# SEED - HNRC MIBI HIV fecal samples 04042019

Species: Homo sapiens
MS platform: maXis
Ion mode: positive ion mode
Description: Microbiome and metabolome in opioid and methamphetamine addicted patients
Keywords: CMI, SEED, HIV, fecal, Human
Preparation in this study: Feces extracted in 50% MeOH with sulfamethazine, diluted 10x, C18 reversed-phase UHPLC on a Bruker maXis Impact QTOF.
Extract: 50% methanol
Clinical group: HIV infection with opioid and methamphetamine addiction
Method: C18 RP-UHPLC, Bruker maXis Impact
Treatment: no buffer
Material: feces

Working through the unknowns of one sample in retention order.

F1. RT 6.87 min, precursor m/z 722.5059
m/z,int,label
89.0590,56.5,C4H9O2+
121.0645,22.6,C8H9O+
133.0856,100.0,C6H13O3+
147.0807,16.1,C10H11O+
165.0900,23.0,C10H13O2+
177.1112,56.4,C8H17O4+
191.1056,12.4,C12H15O2+
209.1155,15.2,C12H17O3+
247.2052,69.0,C17H27O+
248.2098,15.7,
273.2196,12.6,C19H29O+
291.2324,84.6,
292.2337,21.5,
317.2452,9.5,C21H33O2+
335.2575,21.9,C21H35O3+
705.4774,26.9,C37H69O12+ loss of NH3
706.4841,16.0,
722.5062,51.3,C37H72NO12+ (precursor)
-> [M+NH4]+ of C37H68O12; a weak lead is CCCCCCCCCc1ccc(OCCOCCOCCOCCOCCOCCOCCOCCOCCOCCOCCO)cc1 or something close to it. Estimated probability 0.52.
Chance of each structure for C37H68O12 [M+NH4]+: CCCCCCCCCc1ccc(OCCOCCOCCOCCOCCOCCOCCOCCOCCOCCOCCO)cc1, p=0.27; CCCCCCC(C)(C)c1ccc(OCCOCCOCCOCCOCCOCCOCCOCCOCCOCCOCCO)cc1, p=0.14; CCC(C)CCC(CC)c1ccc(OCCOCCOCCOCCOCCOCCOCCOCCOCCOCCOCCO)cc1, p=0.03; something else, p=0.56

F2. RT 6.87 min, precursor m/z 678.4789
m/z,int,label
89.0593,45.0,C4H9O2+
121.0631,17.7,
133.0856,100.0,C6H13O3+
147.0797,20.2,C10H11O+
165.0893,33.6,
177.1117,60.1,C8H17O4+
209.1173,12.1,C12H17O3+
221.1370,14.7,C10H21O5+
247.2052,86.3,C17H27O+
248.2070,13.4,
273.2180,12.9,
291.2318,97.5,C19H31O2+
292.2349,22.3,
335.2565,13.1,C21H35O3+
535.3125,12.3,
661.4506,33.7,C35H65O11+ loss of NH3
662.4562,17.1,
678.4797,49.6,C35H68NO11+ (precursor)
-> [M+NH4]+ of C35H64O11; a weak lead is CCCCCCCCCc1ccc(OCCOCCOCCOCCOCCOCCOCCOCCOCCOCCO)cc1 or something close to it. Estimated probability 0.51.
Chance of each structure for C35H64O11 [M+NH4]+: CCCCCCCCCc1ccc(OCCOCCOCCOCCOCCOCCOCCOCCOCCOCCO)cc1, p=0.27; CCCCCCC(C)(C)c1ccc(OCCOCCOCCOCCOCCOCCOCCOCCOCCOCCO)cc1, p=0.16; CC(C)CC(C)CC(C)c1ccc(OCCOCCOCCOCCOCCOCCOCCOCCOCCOCCO)cc1, p=0.04; something else, p=0.53

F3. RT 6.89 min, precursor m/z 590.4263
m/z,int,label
89.0589,48.3,
121.0637,31.5,C8H9O+
131.0699,8.2,C6H11O3+
133.0856,100.0,
147.0800,24.4,C10H11O+
165.0910,48.2,C10H13O2+
177.1105,31.5,
209.1162,21.6,C12H17O3+
247.2058,91.3,C17H27O+
248.2086,17.4,
273.2218,9.4,C19H29O+
291.2321,79.8,C19H31O2+
292.2350,22.4,
335.2541,12.0,
447.2579,21.9,C22H39O9+ loss of C9H21N
573.3989,30.5,C31H57O9+ loss of NH3
574.4040,16.2,
590.4290,12.8,C31H60NO9+ (precursor)
-> [M+NH4]+ of C31H56O9; a weak lead is CCCCCCCCCc1ccc(OCCOCCOCCOCCOCCOCCOCCOCCO)cc1 or something close to it. Likely class: Phenol ethers. Estimated probability 0.52.
Chance of each structure for C31H56O9 [M+NH4]+: CCCCCCCCCc1ccc(OCCOCCOCCOCCOCCOCCOCCOCCO)cc1, p=0.30; CCCCCCC(C)(C)c1ccc(OCCOCCOCCOCCOCCOCCOCCOCCO)cc1, p=0.20; something else, p=0.50

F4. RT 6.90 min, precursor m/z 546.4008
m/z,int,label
89.0591,47.7,
119.0838,8.4,
121.0645,48.2,C8H9O+
133.0857,76.4,
134.0901,8.8,
147.0796,29.2,C10H11O+
165.0899,71.6,C10H13O2+
177.1112,27.6,
191.1038,8.9,
209.1162,28.1,C12H17O3+
247.2057,83.2,C17H27O+
248.2079,19.9,
291.2318,100.0,C19H31O2+
292.2330,29.0,
403.2348,31.3,
404.2336,8.1,
529.3733,17.5,C29H53O8+ loss of NH3
530.3737,8.9,
-> [M+NH4]+ of C29H52O8; a weak lead is CCCCCCCCCc1ccc(OCCOCCOCCOCCOCCOCCOCCO)cc1 or something close to it. Likely class: Benzene and substituted derivatives. Estimated probability 0.52.
Chance of each structure for C29H52O8 [M+NH4]+: CCCCCCCCCc1ccc(OCCOCCOCCOCCOCCOCCOCCO)cc1, p=0.22; CCCCCCC(C)(C)c1ccc(OCCOCCOCCOCCOCCOCCOCCO)cc1, p=0.18; something else, p=0.60

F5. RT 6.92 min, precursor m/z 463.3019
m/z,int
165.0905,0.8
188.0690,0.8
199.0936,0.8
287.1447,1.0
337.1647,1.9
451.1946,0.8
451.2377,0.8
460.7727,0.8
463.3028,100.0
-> Best ion formula, uncertain: C25H44NaO6+. A better scan would help confirm this.

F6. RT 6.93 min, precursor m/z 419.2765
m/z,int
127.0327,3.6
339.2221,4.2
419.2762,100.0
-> Best ion formula, uncertain: C23H40NaO5+. A better scan would help confirm this.

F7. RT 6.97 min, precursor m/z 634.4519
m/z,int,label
89.0592,44.3,C4H9O2+
121.0631,21.7,
133.0842,65.9,
147.0819,11.4,
149.0956,10.9,C10H13O+
165.0906,23.5,C10H13O2+
177.1122,32.6,C8H17O4+
221.1368,10.7,C10H21O5+
247.2050,52.1,C17H27O+
248.2110,10.4,
273.2214,11.8,C19H29O+
291.2316,100.0,C19H31O2+
292.2349,26.2,
335.2567,20.2,C21H35O3+
491.2815,11.3,C24H43O10+ loss of C9H21N
617.4276,16.1,
618.4302,10.8,
634.4487,13.4,C33H64NO10+ (precursor)
-> [M+NH4]+ of C33H60O10; best candidate, uncertain: Nonoxynol-9, CCCCCCCCCc1ccc(OCCOCCOCCOCCOCCOCCOCCOCCOCCO)cc1. Likely class: Phenol ethers. Estimated probability 0.53.
Chance of each structure for C33H60O10 [M+NH4]+: Nonoxynol-9, CCCCCCCCCc1ccc(OCCOCCOCCOCCOCCOCCOCCOCCOCCO)cc1, p=0.53; CCC(C)CCC(CC)c1ccc(OCCOCCOCCOCCOCCOCCOCCOCCOCCO)cc1, p=0.07; CCC(C)CC(C)(CC)c1ccc(OCCOCCOCCOCCOCCOCCOCCOCCOCCO)cc1, p=0.06; CCCCCCC(C)(C)c1ccc(OCCOCCOCCOCCOCCOCCOCCOCCOCCO)cc1, p=0.05; something else, p=0.29

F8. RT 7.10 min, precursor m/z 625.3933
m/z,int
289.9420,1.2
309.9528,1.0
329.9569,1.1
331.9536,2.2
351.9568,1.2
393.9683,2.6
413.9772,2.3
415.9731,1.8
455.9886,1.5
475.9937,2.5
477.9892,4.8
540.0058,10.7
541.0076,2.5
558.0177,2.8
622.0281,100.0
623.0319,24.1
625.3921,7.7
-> Ion formula C32H58NaO10+; adduct and structure open. This ion alone may not settle the call. Much of the strong signal is not assigned to this ion.

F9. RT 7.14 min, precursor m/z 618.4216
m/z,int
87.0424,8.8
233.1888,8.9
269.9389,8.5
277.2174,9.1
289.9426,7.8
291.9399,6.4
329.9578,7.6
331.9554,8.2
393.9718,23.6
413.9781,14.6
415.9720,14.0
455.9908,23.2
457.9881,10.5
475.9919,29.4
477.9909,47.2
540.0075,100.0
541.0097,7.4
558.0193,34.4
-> Ion formula C32H60NO10+; adduct and structure open. Much of the strong signal is not assigned to this ion.

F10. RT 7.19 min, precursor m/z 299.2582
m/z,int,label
69.0687,15.4,C5H9+
71.0853,27.4,C5H11+
79.0532,15.2,C6H7+
81.0694,69.8,C6H9+
83.0849,14.0,C6H11+
91.0536,16.0,C7H7+
95.0851,60.0,C7H11+
97.0998,14.8,C7H13+
107.0850,38.5,C8H11+ loss of C10H24O3
109.1007,58.2,C8H13+ loss of C10H22O3
119.0837,16.4,
123.1163,38.1,C9H15+ loss of C9H20O3
133.1003,25.2,C10H13+ loss of C8H22O3
135.1156,16.6,C10H15+ loss of C8H20O3
141.1271,100.0,C9H17O+ loss of C9H18O2
147.1153,19.2,C11H15+ loss of C7H20O3
169.1572,11.7,C11H21O+ loss of C7H14O2
253.2516,14.4,C17H33O+ loss of CH2O2
-> [M+H]+ of C18H34O3; best candidate, uncertain: 10-Oxooctadecanoic acid, CCCCCCCCC(=O)CCCCCCCCC(=O)O. Likely class: Fatty Acyls. Estimated probability 0.64.
Chance of each structure for C18H34O3 [M+H]+: 10-Oxooctadecanoic acid, CCCCCCCCC(=O)CCCCCCCCC(=O)O, p=0.64; something else, p=0.36

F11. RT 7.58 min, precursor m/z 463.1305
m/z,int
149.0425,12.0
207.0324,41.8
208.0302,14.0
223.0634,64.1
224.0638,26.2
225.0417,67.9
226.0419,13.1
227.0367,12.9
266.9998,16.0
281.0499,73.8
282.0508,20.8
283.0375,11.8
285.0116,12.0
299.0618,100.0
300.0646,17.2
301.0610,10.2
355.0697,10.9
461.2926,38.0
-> No confident formula. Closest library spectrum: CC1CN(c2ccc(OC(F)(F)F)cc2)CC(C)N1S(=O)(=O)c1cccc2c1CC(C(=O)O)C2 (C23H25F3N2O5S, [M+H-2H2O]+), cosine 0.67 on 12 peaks; too weak to name it.

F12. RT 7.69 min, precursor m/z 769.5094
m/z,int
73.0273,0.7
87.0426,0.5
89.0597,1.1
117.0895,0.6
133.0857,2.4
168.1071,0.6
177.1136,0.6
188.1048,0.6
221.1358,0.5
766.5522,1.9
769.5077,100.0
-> Best ion formula, uncertain: C40H74NaO12+. This ion alone may not settle the call.

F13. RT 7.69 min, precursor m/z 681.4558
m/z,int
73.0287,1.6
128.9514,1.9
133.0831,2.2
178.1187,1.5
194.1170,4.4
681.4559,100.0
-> Ion formula C36H66NaO10+; adduct and structure open. This ion alone may not settle the call.

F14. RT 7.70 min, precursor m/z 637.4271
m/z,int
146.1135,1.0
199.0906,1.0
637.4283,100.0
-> Ion formula C34H62NaO9+; adduct and structure open. This ion alone may not settle the call.

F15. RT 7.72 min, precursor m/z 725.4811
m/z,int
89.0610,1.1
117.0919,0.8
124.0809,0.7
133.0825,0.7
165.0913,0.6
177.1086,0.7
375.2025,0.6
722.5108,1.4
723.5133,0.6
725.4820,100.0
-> Ion formula C38H70NaO11+; adduct and structure open. This ion alone may not settle the call.

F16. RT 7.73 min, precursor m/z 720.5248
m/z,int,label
89.0593,33.0,
90.0636,14.6,
121.0641,25.6,C8H9O+
133.0856,100.0,
144.0775,25.5,
165.0908,25.6,C10H13O2+
166.0898,16.1,
175.0994,13.8,C11H13NO+•
177.1135,51.7,
221.1532,19.8,C14H21O2+
233.1909,24.4,
265.1764,14.5,
333.2766,24.1,C22H37O2+
334.2825,13.7,
535.3167,19.4,
647.4399,15.5,
703.4873,10.5,
720.5225,28.4,C38H74NO11+ (precursor)
-> Best ion formula, uncertain: C38H74NO11+. Likely class: Benzene and substituted derivatives. A better scan would help confirm this. Estimated probability 0.90.

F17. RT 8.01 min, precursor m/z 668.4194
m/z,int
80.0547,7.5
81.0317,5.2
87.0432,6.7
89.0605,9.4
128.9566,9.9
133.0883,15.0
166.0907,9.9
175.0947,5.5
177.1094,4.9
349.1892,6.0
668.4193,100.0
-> Best ion formula, uncertain: C36H62NO8S+. A better scan would help confirm this.

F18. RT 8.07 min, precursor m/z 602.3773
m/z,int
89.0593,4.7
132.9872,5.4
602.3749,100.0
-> Best ion formula, uncertain: C27H56NO13+. A better scan would help confirm this.

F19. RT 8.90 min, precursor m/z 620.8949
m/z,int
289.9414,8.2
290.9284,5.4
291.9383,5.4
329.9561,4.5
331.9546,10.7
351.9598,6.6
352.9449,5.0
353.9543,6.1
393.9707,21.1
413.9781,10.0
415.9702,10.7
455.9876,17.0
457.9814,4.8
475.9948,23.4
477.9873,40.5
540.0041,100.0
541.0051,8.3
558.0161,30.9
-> Reads as inorganic or metal-containing ion. Estimated probability 0.80.

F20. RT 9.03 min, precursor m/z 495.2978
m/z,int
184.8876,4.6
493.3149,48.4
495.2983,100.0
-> Best ion formula, uncertain: C33H39N2O2+. A better scan would help confirm this.

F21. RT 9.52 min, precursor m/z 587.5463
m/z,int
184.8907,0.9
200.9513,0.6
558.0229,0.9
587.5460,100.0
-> Ion formula C36H72N2NaO2+; adduct and structure open. This ion alone may not settle the call.

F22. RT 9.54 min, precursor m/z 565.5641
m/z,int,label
184.8876,1.6,
281.2941,18.3,C18H37N2+
282.2778,100.0,C18H36NO+
283.2811,19.6,
284.2831,1.7,
299.3035,24.0,C18H39N2O+
300.3073,5.0,
309.3245,16.5,C20H41N2+
310.2486,1.0,
310.3095,98.1,C20H40NO+
311.3128,23.1,
312.3170,1.7,
327.3349,21.8,C20H43N2O+
328.3382,6.7,
565.5635,8.1,C36H73N2O2+ (precursor)
-> [M+H]+ of C36H72N2O2; probably N-[2-(hexadecanoylamino)ethyl]octadecanamide, CCCCCCCCCCCCCCCCCC(=O)NCCNC(=O)CCCCCCCCCCCCCCC or a near isomer. Likely class: Fatty Acyls. Estimated probability 0.73.
Chance of each structure for C36H72N2O2 [M+H]+: N-[2-(hexadecanoylamino)ethyl]octadecanamide, CCCCCCCCCCCCCCCCCC(=O)NCCNC(=O)CCCCCCCCCCCCCCC, p=0.73; something else, p=0.27

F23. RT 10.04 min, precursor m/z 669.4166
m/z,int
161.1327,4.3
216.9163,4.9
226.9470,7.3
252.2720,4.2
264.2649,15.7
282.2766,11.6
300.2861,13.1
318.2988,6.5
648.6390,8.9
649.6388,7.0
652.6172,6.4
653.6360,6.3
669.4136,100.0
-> Best ion formula, uncertain: C34H62NaO11+. This ion alone may not settle the call.

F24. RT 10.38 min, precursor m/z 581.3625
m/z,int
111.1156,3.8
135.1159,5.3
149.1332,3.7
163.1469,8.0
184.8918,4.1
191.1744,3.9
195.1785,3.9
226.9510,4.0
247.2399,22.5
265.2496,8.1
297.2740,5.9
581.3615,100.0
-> Small ions: 163.1469 C12H19+, 135.1159 C10H15+, 111.1156 C8H15+. No confident formula. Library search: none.

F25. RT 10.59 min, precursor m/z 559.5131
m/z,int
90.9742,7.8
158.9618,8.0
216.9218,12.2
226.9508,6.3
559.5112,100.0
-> Reads as inorganic or metal-containing ion. Estimated probability 0.80.
